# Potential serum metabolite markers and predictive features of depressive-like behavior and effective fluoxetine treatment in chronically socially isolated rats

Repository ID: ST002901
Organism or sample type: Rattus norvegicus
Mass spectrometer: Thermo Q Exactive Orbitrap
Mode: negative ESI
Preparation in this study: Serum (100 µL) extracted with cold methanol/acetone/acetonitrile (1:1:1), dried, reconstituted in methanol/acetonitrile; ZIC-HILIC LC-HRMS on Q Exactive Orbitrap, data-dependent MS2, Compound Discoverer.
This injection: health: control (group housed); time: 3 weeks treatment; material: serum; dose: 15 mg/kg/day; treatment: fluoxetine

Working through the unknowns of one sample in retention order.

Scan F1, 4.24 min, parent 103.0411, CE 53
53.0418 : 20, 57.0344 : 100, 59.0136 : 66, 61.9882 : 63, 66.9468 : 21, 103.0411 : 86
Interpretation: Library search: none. No formula scored well.

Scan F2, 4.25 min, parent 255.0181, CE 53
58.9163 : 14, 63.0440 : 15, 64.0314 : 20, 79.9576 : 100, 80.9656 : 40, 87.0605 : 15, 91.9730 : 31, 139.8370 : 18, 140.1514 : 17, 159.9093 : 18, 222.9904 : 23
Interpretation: Likely inorganic or metal-containing ion.

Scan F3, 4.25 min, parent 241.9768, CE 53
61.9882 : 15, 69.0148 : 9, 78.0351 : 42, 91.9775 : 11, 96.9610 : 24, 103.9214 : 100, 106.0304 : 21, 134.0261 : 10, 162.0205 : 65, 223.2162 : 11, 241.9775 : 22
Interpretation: Tentative composition C8H4NO6S-. The spectrum may be mixed.
